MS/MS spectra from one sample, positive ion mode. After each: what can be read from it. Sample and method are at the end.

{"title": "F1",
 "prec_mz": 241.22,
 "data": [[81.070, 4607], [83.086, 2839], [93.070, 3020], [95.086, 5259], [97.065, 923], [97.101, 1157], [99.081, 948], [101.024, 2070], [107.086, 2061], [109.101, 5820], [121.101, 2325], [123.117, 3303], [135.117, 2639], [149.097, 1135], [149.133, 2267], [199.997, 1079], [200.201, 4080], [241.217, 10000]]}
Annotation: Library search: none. No formula scored well. Retention time: 10.3 min.

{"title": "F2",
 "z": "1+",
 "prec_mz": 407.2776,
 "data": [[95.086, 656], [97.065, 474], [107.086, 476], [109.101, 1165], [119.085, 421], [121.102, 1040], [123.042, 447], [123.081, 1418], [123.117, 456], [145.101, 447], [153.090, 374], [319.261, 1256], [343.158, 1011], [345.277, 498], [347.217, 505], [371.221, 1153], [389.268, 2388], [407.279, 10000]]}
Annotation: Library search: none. No formula scored well. Small ions: 145.101 C11H13+, 123.117 C9H15+, 123.081 C8H11O+, 121.102 C9H13+, 119.085 C9H11+, 109.101 C8H13+, 107.086 C8H11+, 97.065 C6H9O+, 95.086 C7H11+. Retention time: 10.3 min.

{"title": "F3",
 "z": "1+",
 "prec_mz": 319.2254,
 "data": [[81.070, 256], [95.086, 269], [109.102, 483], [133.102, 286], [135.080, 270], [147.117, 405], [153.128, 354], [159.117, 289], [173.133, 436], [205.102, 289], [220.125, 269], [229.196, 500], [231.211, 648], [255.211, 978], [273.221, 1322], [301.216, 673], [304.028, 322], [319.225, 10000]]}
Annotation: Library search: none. No formula scored well. Small ions: 173.133 C13H17+, 159.117 C12H15+, 153.128 C10H17O+, 147.117 C11H15+, 135.080 C9H11O+, 133.102 C10H13+, 109.102 C8H13+, 95.086 C7H11+, 81.070 C6H9+. Retention time: 10.3 min.

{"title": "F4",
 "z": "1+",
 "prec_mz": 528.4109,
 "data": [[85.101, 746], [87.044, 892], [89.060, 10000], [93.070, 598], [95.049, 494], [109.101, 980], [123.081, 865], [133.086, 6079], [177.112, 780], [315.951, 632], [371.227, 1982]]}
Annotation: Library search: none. No formula scored well. Small ions: 133.086 C6H13O3+, 123.081 C8H11O+, 109.101 C8H13+, 93.070 C7H9+, 89.060 C4H9O2+, 87.044 C4H7O2+, 85.101 C6H13+. Often a marker: 133.086 (polyethylene glycol unit), 89.060 (polyethylene glycol unit); isomers are possible. Retention time: 10.3 min.

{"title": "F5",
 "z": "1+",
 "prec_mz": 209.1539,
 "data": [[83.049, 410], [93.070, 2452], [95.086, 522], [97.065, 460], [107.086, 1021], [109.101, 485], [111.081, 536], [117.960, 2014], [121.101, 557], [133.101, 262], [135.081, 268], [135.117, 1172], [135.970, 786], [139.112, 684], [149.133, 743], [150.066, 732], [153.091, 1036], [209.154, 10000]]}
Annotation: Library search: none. No formula scored well. Small ions: 153.091 C9H13O2+, 149.133 C11H17+, 139.112 C9H15O+, 135.117 C10H15+, 133.101 C10H13+, 121.101 C9H13+, 111.081 C7H11O+, 109.101 C8H13+, 107.086 C8H11+, 97.065 C6H9O+, 95.086 C7H11+, 93.070 C7H9+, 83.049 C5H7O+. Retention time: 10.3 min.

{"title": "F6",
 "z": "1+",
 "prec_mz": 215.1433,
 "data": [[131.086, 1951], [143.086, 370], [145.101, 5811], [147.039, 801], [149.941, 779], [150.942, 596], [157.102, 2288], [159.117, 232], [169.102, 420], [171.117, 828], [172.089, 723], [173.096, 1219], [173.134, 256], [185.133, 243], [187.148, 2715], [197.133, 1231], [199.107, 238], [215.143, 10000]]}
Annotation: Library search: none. No formula scored well. Small ions: 171.117 C13H15+, 157.102 C12H13+, 145.101 C11H13+, 143.086 C11H11+, 131.086 C10H11+. Retention time: 10.4 min.

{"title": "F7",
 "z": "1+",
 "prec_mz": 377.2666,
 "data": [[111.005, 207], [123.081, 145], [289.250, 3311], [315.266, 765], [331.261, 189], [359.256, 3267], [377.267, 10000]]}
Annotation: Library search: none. No formula scored well. Retention time: 10.4 min.

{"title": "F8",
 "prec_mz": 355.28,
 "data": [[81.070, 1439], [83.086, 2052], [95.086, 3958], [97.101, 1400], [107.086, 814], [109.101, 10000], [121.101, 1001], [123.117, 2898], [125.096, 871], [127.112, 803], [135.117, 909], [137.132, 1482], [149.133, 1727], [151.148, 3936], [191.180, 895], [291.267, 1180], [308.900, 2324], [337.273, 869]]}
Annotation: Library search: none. No formula scored well. Small ions: 151.148 C11H19+, 149.133 C11H17+, 137.132 C10H17+, 135.117 C10H15+, 127.112 C8H15O+, 125.096 C8H13O+, 123.117 C9H15+, 121.101 C9H13+, 109.101 C8H13+, 107.086 C8H11+, 97.101 C7H13+, 95.086 C7H11+, 83.086 C6H11+, 81.070 C6H9+. Retention time: 10.4 min.

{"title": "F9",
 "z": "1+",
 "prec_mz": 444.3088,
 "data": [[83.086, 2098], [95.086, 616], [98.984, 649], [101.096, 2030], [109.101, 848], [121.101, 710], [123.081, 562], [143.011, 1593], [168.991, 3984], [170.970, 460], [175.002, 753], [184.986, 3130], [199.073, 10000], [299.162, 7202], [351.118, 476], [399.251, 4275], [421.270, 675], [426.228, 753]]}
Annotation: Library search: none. No formula scored well. Small ions: 123.081 C8H11O+, 121.101 C9H13+, 109.101 C8H13+, 101.096 C6H13O+, 95.086 C7H11+, 83.086 C6H11+. Retention time: 10.5 min.

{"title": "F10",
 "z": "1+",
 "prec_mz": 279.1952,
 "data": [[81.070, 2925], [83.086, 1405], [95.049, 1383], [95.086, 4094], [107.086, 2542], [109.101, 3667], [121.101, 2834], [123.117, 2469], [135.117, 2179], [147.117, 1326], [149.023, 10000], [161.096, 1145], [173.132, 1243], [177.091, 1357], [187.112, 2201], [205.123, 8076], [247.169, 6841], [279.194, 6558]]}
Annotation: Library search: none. No formula scored well. Small ions: 173.132 C13H17+, 147.117 C11H15+, 135.117 C10H15+, 123.117 C9H15+, 121.101 C9H13+, 109.101 C8H13+, 107.086 C8H11+, 95.086 C7H11+, 95.049 C6H7O+, 83.086 C6H11+, 81.070 C6H9+. Retention time: 10.5 min.

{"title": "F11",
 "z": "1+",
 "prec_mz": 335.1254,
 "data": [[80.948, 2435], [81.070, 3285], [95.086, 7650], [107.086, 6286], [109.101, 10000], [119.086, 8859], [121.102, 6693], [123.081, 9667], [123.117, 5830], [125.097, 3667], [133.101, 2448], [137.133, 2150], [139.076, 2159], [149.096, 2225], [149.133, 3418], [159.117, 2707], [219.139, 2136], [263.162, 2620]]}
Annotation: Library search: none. No formula scored well. Small ions: 159.117 C12H15+, 149.133 C11H17+, 149.096 C10H13O+, 137.133 C10H17+, 133.101 C10H13+, 125.097 C8H13O+, 123.117 C9H15+, 123.081 C8H11O+, 121.102 C9H13+, 119.086 C9H11+, 109.101 C8H13+, 107.086 C8H11+, 95.086 C7H11+, 81.070 C6H9+. Retention time: 10.5 min.

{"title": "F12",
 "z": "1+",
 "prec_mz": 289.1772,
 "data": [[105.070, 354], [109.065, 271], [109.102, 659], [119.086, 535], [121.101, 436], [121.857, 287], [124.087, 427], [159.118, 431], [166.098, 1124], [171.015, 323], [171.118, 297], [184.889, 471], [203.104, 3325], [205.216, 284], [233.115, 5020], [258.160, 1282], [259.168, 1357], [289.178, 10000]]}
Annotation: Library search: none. No formula scored well. Small ions: 166.098 C8H12N3O+, 124.087 C6H10N3+, 121.101 C9H13+, 119.086 C9H11+, 109.102 C8H13+, 109.065 C7H9O+, 105.070 C8H9+. Retention time: 10.6 min.

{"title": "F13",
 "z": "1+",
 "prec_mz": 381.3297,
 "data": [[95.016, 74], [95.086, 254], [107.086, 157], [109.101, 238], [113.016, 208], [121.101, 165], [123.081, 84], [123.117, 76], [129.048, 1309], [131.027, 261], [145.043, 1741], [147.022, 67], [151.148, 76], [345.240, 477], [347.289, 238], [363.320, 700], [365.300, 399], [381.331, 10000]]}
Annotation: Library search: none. No formula scored well. Small ions: 121.101 C9H13+, 109.101 C8H13+, 107.086 C8H11+, 95.086 C7H11+. Retention time: 10.6 min.

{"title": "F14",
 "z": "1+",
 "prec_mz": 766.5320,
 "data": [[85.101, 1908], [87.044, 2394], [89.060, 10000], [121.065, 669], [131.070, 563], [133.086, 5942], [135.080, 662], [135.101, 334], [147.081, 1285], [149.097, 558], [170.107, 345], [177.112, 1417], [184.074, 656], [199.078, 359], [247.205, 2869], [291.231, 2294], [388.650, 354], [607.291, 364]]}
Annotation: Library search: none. No formula scored well. Small ions: 149.097 C10H13O+, 135.080 C9H11O+, 133.086 C6H13O3+, 131.070 C6H11O3+, 121.065 C8H9O+, 89.060 C4H9O2+, 87.044 C4H7O2+, 85.101 C6H13+. Often a marker: 133.086 (polyethylene glycol unit), 89.060 (polyethylene glycol unit); isomers are possible. Retention time: 10.6 min.

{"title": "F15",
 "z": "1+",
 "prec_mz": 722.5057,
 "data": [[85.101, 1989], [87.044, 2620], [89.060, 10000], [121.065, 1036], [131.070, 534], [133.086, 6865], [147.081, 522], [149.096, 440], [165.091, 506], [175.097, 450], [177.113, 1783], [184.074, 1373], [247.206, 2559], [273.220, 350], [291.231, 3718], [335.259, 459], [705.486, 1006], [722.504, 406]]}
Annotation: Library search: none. No formula scored well. Small ions: 165.091 C10H13O2+, 133.086 C6H13O3+, 131.070 C6H11O3+, 121.065 C8H9O+, 89.060 C4H9O2+, 87.044 C4H7O2+, 85.101 C6H13+. Often a marker: 133.086 (polyethylene glycol unit), 89.060 (polyethylene glycol unit); isomers are possible. Retention time: 10.6 min.

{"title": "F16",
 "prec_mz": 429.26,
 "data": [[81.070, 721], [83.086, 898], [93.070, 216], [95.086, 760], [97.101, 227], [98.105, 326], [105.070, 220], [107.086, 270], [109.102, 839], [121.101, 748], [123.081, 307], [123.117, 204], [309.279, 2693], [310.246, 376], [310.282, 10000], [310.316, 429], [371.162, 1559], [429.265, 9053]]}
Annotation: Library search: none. No formula scored well. Small ions: 121.101 C9H13+, 109.102 C8H13+, 95.086 C7H11+, 83.086 C6H11+, 81.070 C6H9+. Retention time: 10.6 min.

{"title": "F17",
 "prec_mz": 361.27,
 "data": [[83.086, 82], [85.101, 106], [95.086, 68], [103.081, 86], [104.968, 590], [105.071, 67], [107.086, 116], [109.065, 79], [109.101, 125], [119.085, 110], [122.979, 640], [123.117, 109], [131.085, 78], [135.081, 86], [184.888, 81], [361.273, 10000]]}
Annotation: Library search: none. No formula scored well. Small ions: 135.081 C9H11O+, 131.085 C10H11+, 123.117 C9H15+, 119.085 C9H11+, 109.101 C8H13+, 109.065 C7H9O+, 107.086 C8H11+, 95.086 C7H11+, 85.101 C6H13+, 83.086 C6H11+. Retention time: 10.8 min.

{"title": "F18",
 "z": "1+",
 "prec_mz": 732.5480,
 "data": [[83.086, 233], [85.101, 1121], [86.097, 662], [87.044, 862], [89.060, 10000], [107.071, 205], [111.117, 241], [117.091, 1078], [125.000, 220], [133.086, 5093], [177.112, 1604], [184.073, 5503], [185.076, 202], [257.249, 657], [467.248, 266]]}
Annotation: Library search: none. No formula scored well. Small ions: 133.086 C6H13O3+, 117.091 C6H13O2+, 89.060 C4H9O2+, 87.044 C4H7O2+, 86.097 C5H12N+, 85.101 C6H13+. Often a marker: 133.086 (polyethylene glycol unit), 89.060 (polyethylene glycol unit); isomers are possible. Retention time: 10.8 min.

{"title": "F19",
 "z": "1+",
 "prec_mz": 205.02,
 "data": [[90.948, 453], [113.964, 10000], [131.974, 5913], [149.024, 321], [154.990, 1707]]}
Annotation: Reads as inorganic or metal-containing ion. Estimated probability 0.80. Retention time: 10.8 min.

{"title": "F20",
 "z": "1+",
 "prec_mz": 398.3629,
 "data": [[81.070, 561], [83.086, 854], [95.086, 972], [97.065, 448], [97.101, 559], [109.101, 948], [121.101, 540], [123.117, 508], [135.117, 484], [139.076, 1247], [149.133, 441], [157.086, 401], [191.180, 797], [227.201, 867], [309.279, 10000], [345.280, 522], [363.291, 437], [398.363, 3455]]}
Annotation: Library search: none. No formula scored well. Small ions: 139.076 C8H11O2+, 123.117 C9H15+, 121.101 C9H13+, 109.101 C8H13+, 97.101 C7H13+, 95.086 C7H11+, 83.086 C6H11+, 81.070 C6H9+. Retention time: 10.8 min.

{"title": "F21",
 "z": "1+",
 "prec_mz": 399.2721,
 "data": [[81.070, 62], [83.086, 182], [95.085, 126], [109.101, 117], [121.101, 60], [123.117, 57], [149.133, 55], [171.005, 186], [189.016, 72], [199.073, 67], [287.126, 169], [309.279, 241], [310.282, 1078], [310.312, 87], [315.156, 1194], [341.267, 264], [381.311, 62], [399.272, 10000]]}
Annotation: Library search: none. No formula scored well. Small ions: 121.101 C9H13+, 109.101 C8H13+, 95.085 C7H11+, 83.086 C6H11+, 81.070 C6H9+. Retention time: 10.8 min.

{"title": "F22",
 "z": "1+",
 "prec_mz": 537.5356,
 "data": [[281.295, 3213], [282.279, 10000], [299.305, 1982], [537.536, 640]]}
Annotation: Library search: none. No formula scored well. Retention time: 10.9 min.

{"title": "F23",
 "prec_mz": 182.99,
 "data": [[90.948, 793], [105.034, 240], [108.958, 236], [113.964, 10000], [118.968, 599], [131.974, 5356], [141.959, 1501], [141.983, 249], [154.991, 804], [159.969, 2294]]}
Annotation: Reads as inorganic or metal-containing ion. Estimated probability 0.80. Retention time: 10.9 min.

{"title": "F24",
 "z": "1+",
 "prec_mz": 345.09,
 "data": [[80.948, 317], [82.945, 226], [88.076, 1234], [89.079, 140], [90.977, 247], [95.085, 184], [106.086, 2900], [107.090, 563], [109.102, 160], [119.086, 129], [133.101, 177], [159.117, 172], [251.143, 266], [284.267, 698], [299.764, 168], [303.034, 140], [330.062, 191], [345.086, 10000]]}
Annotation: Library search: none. No formula scored well. Small ions: 159.117 C12H15+, 133.101 C10H13+, 109.102 C8H13+, 106.086 C4H12NO2+, 95.085 C7H11+, 88.076 C4H10NO+. Retention time: 10.9 min.

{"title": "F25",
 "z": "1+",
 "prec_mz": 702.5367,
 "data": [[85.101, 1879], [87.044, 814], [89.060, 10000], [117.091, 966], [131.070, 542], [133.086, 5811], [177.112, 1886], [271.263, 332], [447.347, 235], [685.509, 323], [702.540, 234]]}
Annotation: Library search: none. No formula scored well. Small ions: 133.086 C6H13O3+, 131.070 C6H11O3+, 117.091 C6H13O2+, 89.060 C4H9O2+, 87.044 C4H7O2+, 85.101 C6H13+. Often a marker: 133.086 (polyethylene glycol unit), 89.060 (polyethylene glycol unit); isomers are possible. Retention time: 11.0 min.

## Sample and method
Instrument: Q-Exactive
Study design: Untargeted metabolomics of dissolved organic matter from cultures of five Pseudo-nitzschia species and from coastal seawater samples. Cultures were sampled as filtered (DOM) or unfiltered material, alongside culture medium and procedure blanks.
Material: culture dissolved organic matter
Run type: medium control
Extract: unfiltered
Dataset: Pseudonitzschia Metabolomes
